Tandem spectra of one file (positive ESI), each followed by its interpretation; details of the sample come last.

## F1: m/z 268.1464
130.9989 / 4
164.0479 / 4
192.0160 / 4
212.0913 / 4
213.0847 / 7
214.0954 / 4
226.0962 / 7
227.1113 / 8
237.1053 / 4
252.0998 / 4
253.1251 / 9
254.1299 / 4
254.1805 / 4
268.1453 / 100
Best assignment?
Ion formula C16H18N3O+; adduct and structure open. A better scan would help confirm this. tR 153 s.

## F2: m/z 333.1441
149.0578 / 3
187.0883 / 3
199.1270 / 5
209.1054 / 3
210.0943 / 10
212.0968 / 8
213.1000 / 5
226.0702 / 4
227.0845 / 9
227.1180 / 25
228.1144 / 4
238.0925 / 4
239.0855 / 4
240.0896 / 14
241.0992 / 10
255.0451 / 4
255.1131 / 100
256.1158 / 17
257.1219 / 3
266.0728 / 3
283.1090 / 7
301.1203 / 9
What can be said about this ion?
C17H21N2O5+; most likely C17H20N2O5 as [M+H]+. No structure assigned. tR 218 s.
Peak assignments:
- 301.1203: C16H17N2O4+
- 283.1090: C16H15N2O3+
- 255.1131: C15H15N2O2+
- 227.1180: C14H15N2O+

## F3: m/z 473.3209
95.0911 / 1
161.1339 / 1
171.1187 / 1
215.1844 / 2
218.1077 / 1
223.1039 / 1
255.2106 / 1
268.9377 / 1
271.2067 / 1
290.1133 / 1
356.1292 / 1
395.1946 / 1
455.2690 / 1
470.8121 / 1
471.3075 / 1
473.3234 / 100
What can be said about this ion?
Best ion formula, uncertain: C27H46NaO5+. A better scan would help confirm this. tR 301 s.

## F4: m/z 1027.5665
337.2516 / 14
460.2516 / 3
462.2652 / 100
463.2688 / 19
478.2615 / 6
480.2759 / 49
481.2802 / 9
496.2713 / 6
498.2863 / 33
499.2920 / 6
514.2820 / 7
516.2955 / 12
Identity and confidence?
Best ion formula, uncertain: C52H87N2O14S2+. Class: Steroids and steroid derivatives. tR 252 s.

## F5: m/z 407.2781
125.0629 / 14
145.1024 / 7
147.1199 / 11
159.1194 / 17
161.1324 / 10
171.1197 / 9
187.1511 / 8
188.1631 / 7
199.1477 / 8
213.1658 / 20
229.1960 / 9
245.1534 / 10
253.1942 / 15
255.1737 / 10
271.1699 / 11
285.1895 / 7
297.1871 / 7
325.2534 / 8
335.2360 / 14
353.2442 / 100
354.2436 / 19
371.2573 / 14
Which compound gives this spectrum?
C24H39O5+; most likely C24H38O5 as [M+H]+. No structure assigned. Class: Steroids and steroid derivatives. A better scan would help confirm this. tR 277 s.
Peak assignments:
- 371.2573: C24H35O3+
- 353.2442: C24H33O2+
- 335.2360: C24H31O+
- 325.2534: C23H33O+
- 245.1534: C16H21O2+
- 229.1960: C17H25+
- 199.1477: C15H19+
- 161.1324: C12H17+
- 145.1024: C11H13+

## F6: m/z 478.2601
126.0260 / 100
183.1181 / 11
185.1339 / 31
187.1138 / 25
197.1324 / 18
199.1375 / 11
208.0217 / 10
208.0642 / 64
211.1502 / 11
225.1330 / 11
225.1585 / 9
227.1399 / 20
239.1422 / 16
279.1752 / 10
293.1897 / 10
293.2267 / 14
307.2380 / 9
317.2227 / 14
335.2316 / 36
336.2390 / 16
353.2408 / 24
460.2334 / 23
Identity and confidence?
Ion formula C26H40NO5S+; adduct and structure open. Class: Steroids and steroid derivatives. tR 243 s.
Peak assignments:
- 293.1897: C21H25O+
- 239.1422: C17H19O+
- 211.1502: C13H23S+
- 208.0642: C7H14NO4S+
- 197.1324: C15H17+
- 187.1138: C10H19OS+
- 183.1181: C14H15+

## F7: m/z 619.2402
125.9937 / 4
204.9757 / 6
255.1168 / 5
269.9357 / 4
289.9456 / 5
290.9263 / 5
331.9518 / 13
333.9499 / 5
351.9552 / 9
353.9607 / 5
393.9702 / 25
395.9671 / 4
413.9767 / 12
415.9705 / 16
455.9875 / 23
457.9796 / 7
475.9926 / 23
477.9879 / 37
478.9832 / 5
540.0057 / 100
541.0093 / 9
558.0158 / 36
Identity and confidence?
Best ion formula, uncertain: C30H37N2O12+. What was isolated is the M+2 isotope of that ion. tR 201 s.

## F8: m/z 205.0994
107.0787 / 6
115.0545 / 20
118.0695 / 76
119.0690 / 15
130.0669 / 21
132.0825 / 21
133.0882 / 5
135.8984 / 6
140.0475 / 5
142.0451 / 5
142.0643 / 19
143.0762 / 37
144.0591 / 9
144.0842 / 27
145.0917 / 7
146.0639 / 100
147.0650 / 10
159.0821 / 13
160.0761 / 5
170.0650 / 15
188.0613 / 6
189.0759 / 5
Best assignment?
C11H13N2O2+; most likely C11H12N2O2 as [M+H]+. No structure assigned. Much of the strong signal is not assigned to this ion. tR 60 s.

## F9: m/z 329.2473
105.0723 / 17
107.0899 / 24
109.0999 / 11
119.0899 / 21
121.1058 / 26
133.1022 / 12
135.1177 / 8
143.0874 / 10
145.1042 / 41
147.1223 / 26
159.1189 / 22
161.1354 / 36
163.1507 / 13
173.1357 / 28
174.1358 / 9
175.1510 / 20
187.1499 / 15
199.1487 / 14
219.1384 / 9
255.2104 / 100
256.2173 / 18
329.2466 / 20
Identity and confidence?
Ion formula C22H33O2+; adduct and structure open. Much of the strong signal is not assigned to this ion. tR 303 s.

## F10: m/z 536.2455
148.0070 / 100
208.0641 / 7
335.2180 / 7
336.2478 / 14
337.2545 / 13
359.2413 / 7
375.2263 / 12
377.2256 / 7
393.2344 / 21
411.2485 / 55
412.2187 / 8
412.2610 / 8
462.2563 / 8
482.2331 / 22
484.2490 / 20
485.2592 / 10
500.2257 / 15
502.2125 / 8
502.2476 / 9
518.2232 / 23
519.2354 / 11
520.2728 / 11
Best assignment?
Best ion formula, uncertain: C26H43KNO6S+. This ion alone may not settle the call. tR 237 s.
Peak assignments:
- 500.2257: C26H39KNO4S+
- 375.2263: C21H36KO3+
- 208.0641: C7H14NO4S+
- 148.0070: C4H6NO3S+

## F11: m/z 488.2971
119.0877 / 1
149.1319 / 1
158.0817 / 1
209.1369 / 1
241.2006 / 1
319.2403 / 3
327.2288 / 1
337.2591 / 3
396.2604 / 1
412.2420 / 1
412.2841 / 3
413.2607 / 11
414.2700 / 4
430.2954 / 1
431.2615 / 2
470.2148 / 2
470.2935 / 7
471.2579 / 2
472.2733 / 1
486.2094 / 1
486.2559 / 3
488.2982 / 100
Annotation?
Ion formula C26H43NNaO6+; adduct and structure open. tR 272 s.

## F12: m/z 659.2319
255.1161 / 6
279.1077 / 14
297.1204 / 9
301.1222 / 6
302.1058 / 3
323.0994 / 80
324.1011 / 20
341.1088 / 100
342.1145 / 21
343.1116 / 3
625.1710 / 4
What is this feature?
Best ion formula, uncertain: C32H36N4NaO10+. tR 207 s.

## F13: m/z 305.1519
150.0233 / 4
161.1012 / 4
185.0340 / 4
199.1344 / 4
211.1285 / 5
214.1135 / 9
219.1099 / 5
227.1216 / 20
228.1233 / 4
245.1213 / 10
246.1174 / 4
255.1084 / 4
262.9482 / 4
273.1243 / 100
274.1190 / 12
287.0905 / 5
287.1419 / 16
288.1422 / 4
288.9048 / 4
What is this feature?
Precursor loses H2O to 287.1419, CH4O to 273.1243. Candidate ion formulas, none certain: C13H25N2O4S+ 0.22. tR 144 s.

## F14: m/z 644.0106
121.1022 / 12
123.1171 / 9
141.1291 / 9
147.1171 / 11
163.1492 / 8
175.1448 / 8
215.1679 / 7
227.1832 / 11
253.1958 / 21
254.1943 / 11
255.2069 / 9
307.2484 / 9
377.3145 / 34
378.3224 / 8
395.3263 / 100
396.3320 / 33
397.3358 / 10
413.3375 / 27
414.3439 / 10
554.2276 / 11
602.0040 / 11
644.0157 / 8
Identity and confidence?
Precursor loses C2H2O to 602.0040. Low-mass fragments fit 163.1492 C12H19+, 147.1171 C11H15+, 123.1171 C9H15+, 121.1022 C9H13+. tR 298 s.

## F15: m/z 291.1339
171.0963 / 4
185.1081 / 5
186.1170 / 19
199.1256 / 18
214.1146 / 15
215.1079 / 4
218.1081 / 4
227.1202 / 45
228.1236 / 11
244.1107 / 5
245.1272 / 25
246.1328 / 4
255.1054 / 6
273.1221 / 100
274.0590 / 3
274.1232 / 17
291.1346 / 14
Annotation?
Ion formula C15H19N2O4+; adduct and structure open. A better scan would help confirm this. tR 96 s.

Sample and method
Source given for the study: animalia
Acquired on: maXis
Preparation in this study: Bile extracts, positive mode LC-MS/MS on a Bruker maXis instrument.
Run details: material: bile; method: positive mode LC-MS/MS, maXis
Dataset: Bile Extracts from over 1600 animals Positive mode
Keywords: Bile Acids, Animals, Bile Salts
MassIVE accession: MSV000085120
